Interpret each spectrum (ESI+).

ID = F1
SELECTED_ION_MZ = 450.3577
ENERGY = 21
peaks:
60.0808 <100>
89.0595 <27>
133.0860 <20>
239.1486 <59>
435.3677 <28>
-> Ion formula probably C27H48NO4+. Retention 26.8 min.
Peaks:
- 60.0808: C3H10N+

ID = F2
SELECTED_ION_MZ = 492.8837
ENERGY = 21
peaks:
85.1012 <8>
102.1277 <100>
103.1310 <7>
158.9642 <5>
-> No formula scored well. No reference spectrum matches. The spectrum may be mixed. Retention 26.8 min.

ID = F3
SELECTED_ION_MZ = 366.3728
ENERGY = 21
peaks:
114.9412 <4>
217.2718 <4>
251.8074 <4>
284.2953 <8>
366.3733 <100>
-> Ion formula probably C24H48NO+. Retention 26.8 min.

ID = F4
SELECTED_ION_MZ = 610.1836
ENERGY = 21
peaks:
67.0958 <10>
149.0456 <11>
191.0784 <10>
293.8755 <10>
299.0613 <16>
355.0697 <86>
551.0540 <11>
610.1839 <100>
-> Likely siloxane background ion. A better scan would help confirm this. Retention 26.9 min.

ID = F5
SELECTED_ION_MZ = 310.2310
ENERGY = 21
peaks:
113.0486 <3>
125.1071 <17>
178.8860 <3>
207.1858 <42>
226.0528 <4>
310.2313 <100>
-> Ion formula probably C17H32N3S+. Retention 26.8 min.
Peaks:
- 125.1071: C7H13N2+ loss of C10H19NS
- 207.1858: C13H23N2+ loss of C4H9NS
- 310.2313: precursor
Ranked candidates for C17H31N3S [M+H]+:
- 14% N,N'-dicyclohexylthiomorpholine-4-carboximidamide, C1CCC(N=C(NC2CCCCC2)N2CCSCC2)CC1
- 86% something else

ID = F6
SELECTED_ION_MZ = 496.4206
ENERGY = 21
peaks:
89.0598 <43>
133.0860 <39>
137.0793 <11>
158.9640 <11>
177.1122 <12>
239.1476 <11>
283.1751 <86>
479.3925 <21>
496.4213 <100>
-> Ion C26H58NO7+, likely [M+NH4]+ of C26H54O7; structure open. Retention 26.8 min.
Peaks:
- 283.1751: C12H27O7+
- 496.4213: precursor
Ranked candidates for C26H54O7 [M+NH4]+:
- 30% 3,6,9,12,15,18-Hexaoxadotriacontan-1-ol, CCCCCCCCCCCCCCOCCOCCOCCOCCOCCOCCO
- 7% CCCCCCCCCCCCC(C)OCCOCCOCCOCCOCCOCCO (in silico)
- 63% something else

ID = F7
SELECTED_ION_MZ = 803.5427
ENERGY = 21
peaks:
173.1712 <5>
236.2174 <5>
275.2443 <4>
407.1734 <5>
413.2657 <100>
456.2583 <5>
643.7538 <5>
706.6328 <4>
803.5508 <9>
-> Ion formula probably C48H76NaO8+. Likely class: Steroids and steroid derivatives. Retention 26.8 min.
Peaks:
- 413.2657: C24H38NaO4+
- 803.5508: precursor

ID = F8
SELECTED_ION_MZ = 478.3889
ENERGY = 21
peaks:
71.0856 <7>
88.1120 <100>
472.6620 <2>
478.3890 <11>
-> Ion formula probably C29H52NO4+. Likely class: Steroids and steroid derivatives. Retention 26.9 min.
Peaks:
- 71.0856: C5H11+
- 88.1120: C5H14N+
- 478.3890: precursor

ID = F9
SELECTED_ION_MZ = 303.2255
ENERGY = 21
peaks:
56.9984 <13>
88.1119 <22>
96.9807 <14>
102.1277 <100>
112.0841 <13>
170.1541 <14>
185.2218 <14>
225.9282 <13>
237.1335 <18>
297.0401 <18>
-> No formula scored well. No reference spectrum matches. Retention 26.9 min.

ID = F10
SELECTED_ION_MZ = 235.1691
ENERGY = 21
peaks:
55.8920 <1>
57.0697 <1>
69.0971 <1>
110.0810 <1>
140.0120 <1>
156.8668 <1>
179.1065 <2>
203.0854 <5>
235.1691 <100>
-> Ion formula probably C15H23O2+. Retention 26.9 min.

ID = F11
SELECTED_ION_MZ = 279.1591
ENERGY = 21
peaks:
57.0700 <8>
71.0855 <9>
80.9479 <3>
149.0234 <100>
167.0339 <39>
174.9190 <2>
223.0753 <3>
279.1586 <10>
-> Tentatively MEHP, CCCCC(CC)COC(=O)c1ccccc1C(=O)O (C16H22O4, [M+H]+). Likely class: Benzene and substituted derivatives. Retention 26.7 min.
Peaks:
- 57.0700: C4H9+
- 71.0855: C5H11+
- 149.0234: C8H5O3+ loss of C8H18O
- 167.0339: C8H7O4+ loss of C8H16
- 279.1586: precursor
Ranked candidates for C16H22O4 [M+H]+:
- 67% MEHP, CCCCC(CC)COC(=O)c1ccccc1C(=O)O
- 4% Octyl hydrogen phthalate, CCCCCCCCOC(=O)c1ccccc1C(=O)O
- 29% something else

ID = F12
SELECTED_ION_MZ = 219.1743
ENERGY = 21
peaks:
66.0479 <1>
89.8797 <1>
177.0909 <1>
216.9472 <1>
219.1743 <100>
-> Ion formula probably C15H23O+. A better scan would help confirm this. Retention 26.8 min.

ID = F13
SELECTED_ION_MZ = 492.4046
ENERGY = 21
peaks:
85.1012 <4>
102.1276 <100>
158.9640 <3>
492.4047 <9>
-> Tentatively CCCCCCNC(=O)CCC(C)C1CCC2C3C(O)CC4CC(O)CCC4(C)C3CC(O)C12C (C30H53NO4, [M+H]+). Retention 26.7 min.
Peaks:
- 102.1276: C6H16N+
- 492.4047: precursor
Ranked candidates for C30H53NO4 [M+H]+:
- 51% CCCCCCNC(=O)CCC(C)C1CCC2C3C(O)CC4CC(O)CCC4(C)C3CC(O)C12C
- 4% CCCCCCNC(=O)CCC(C)C1CCC2C3C(O)C(O)C4CC(O)CCC4(C)C3CCC12C (in silico)
- 45% something else

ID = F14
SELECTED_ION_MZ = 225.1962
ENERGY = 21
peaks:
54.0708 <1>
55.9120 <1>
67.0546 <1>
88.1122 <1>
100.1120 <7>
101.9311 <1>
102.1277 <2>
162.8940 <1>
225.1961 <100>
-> [M+H]+ of C13H24N2O, probably Dicyclohexylurea, O=C(NC1CCCCC1)NC1CCCCC1. Likely class: Organic carbonic acids and derivatives. Retention 26.9 min.
Peaks:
- 67.0546: C5H7+ loss of C8H18N2O
- 88.1122: C5H14N+ loss of C8H11NO
- 100.1120: C6H14N+ (piece *NC1CCCCC1)
- 102.1277: C6H16N+ loss of C7H9NO
- 225.1961: precursor
Ranked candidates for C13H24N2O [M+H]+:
- 89% Dicyclohexylurea, O=C(NC1CCCCC1)NC1CCCCC1
- 11% something else

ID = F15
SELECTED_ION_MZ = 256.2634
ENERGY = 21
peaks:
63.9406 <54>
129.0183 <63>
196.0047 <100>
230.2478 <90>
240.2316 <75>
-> Ion formula probably C16H34NO+. A better scan would help confirm this. Much of the strong signal is not assigned to this ion. Retention 26.8 min.

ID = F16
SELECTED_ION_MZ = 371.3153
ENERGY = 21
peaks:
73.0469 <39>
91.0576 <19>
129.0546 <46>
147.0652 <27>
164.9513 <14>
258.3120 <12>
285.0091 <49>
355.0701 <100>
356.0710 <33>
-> Likely siloxane background ion. The spectrum may be mixed. Retention 26.9 min.

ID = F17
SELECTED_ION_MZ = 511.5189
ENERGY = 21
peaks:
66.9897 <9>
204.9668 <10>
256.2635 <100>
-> Ion formula probably C32H67N2O2+. A better scan would help confirm this. Retention 26.9 min.
Peaks:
- 256.2635: C16H34NO+

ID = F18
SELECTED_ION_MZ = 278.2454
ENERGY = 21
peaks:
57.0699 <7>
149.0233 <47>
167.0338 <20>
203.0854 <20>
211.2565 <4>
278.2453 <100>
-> Ion formula probably C16H33NNaO+. Another ion of the same compound would help confirm this. Retention 26.7 min.

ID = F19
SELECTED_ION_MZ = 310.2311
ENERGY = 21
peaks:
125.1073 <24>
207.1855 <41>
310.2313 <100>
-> Tentatively N,N'-dicyclohexylthiomorpholine-4-carboximidamide, C1CCC(N=C(NC2CCCCC2)N2CCSCC2)CC1 (C17H31N3S, [M+H]+). Retention 26.9 min.
Peaks:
- 125.1073: C7H13N2+ loss of C10H19NS
- 207.1855: C13H23N2+ loss of C4H9NS
- 310.2313: precursor
Ranked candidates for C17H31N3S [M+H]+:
- 57% N,N'-dicyclohexylthiomorpholine-4-carboximidamide, C1CCC(N=C(NC2CCCCC2)N2CCSCC2)CC1
- 43% something else

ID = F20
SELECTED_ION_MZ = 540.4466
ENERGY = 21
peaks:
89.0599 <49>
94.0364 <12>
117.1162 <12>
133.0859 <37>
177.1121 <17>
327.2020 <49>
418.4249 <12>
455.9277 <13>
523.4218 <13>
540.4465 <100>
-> Ion formula probably C28H62NO8+. Retention 26.8 min.
Peaks:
- 327.2020: C14H31O8+
- 523.4218: C28H59O8+ loss of NH3
- 540.4465: precursor
Ranked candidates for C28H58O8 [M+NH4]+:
- 34% CCCCCCCCCCCCCCOCCOCCOCCOCCOCCOCCOCCO
- 66% something else

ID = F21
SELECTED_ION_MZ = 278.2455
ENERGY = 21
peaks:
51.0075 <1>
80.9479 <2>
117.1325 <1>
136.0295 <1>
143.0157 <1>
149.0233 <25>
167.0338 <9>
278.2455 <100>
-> Ion formula probably C16H33NNaO+. Another ion of the same compound would help confirm this. Retention 26.9 min.

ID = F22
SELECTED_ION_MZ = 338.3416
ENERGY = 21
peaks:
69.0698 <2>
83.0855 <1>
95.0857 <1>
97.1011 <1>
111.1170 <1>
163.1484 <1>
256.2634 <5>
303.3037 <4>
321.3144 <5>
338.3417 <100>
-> Ion C22H44NO+, likely [M+H]+ of C22H43NO; structure open. Retention 26.8 min.
Peaks:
- 69.0698: C5H9+
- 83.0855: C6H11+
- 95.0857: C7H11+
- 97.1011: C7H13+
- 111.1170: C8H15+
- 163.1484: C12H19+ loss of C10H25NO
- 256.2634: C16H34NO+ loss of C6H10
- 303.3037: C22H39+ loss of H2O + NH3
- 321.3144: C22H41O+ loss of NH3
- 338.3417: precursor

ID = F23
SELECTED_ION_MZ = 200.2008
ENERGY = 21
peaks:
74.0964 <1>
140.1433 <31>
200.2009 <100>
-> Ion C12H26NO+, likely [M+H]+ of C12H25NO; structure open. Retention 26.8 min.
Peaks:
- 74.0964: C4H12N+ loss of C8H14O
- 140.1433: C9H18N+ loss of C3H8O
- 200.2009: precursor

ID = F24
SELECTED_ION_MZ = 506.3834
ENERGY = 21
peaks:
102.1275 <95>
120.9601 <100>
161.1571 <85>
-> Ion formula probably C30H52NO5+. A better scan would help confirm this. Retention 26.8 min.

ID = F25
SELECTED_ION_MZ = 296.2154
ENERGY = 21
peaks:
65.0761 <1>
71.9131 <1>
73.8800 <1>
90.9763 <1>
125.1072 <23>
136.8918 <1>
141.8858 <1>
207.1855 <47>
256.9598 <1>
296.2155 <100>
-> Candidate ion formulas, none certain: C16H30N3S+, score 0.63. Under C16H30N3S+: fragment formulas: 207.1855 C13H23N2+, 125.1072 C7H13N2+. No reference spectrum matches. Retention 26.8 min.

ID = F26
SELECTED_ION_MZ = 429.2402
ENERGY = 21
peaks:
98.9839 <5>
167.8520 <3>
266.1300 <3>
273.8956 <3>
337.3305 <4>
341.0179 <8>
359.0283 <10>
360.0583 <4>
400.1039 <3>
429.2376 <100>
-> Likely siloxane background ion. A better scan would help confirm this. Retention 26.8 min.

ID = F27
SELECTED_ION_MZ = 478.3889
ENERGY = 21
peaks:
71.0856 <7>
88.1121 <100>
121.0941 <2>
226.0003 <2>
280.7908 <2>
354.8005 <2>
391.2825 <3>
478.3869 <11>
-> Ion formula probably C29H52NO4+. Retention 26.8 min.
Peaks:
- 71.0856: C5H11+
- 88.1121: C5H14N+
- 478.3869: precursor

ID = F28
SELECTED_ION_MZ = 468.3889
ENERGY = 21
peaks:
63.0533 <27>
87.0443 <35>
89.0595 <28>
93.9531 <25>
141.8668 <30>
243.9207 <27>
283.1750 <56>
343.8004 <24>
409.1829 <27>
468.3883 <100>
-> The ion is C24H54NO7+. A better scan would help confirm this. Retention 26.9 min.

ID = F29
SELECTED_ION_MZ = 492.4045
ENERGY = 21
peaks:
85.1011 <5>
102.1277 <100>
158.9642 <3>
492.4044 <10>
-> Tentatively CCCCCCNC(=O)CCC(C)C1CCC2C3C(O)CC4CC(O)CCC4(C)C3CC(O)C12C (C30H53NO4, [M+H]+). Retention 26.9 min.
Peaks:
- 85.1011: C6H13+
- 102.1277: C6H16N+
- 492.4044: precursor
Ranked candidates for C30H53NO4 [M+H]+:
- 51% CCCCCCNC(=O)CCC(C)C1CCC2C3C(O)CC4CC(O)CCC4(C)C3CC(O)C12C
- 4% CCCCCCNC(=O)CCC(C)C1CCC2C3C(O)C(O)C4CC(O)CCC4(C)C3CCC12C (in silico)
- 45% something else

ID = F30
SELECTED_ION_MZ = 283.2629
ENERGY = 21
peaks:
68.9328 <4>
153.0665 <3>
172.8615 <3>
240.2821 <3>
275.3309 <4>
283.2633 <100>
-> Ion formula probably C18H35O2+. Retention 26.9 min.

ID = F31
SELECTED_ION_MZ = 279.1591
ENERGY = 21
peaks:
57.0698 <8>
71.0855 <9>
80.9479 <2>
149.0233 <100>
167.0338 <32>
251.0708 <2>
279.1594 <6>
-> Tentatively MEHP, CCCCC(CC)COC(=O)c1ccccc1C(=O)O (C16H22O4, [M+H]+). Likely class: Benzene and substituted derivatives. Retention 26.9 min.
Peaks:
- 57.0698: C4H9+
- 71.0855: C5H11+
- 149.0233: C8H5O3+ loss of C8H18O
- 167.0338: C8H7O4+ loss of C8H16
- 279.1594: precursor
Ranked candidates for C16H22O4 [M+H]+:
- 67% MEHP, CCCCC(CC)COC(=O)c1ccccc1C(=O)O
- 4% Octyl hydrogen phthalate, CCCCCCCCOC(=O)c1ccccc1C(=O)O
- 29% something else

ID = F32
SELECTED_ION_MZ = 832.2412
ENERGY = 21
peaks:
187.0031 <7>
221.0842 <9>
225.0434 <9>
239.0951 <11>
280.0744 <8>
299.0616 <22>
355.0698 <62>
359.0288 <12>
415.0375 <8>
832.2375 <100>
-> Likely siloxane background ion. Retention 26.8 min.

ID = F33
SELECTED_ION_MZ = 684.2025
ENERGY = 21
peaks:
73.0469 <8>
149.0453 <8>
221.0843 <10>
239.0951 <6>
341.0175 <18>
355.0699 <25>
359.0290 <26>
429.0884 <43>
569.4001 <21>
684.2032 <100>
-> Likely siloxane background ion. A better scan would help confirm this. Retention 26.9 min.

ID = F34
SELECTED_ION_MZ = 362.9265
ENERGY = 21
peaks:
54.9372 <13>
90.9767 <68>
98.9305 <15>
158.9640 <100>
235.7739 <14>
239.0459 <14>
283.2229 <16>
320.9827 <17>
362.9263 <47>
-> Likely inorganic or metal-containing ion. Retention 26.9 min.

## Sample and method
Sample origin: Homo sapiens; human cytomegalovirus
Instrument: Thermo Orbitrap Exploris 240
Run details: treatment: HCMV infection with vehicle (water); time: 72 hours post infection; material: cultured primary fibroblast cells; strain: primary human foreskin fibroblasts (HFF); method: positive mode, reversed phase C18; sample source: Primary human fibroblast cells (HFF)
Dataset: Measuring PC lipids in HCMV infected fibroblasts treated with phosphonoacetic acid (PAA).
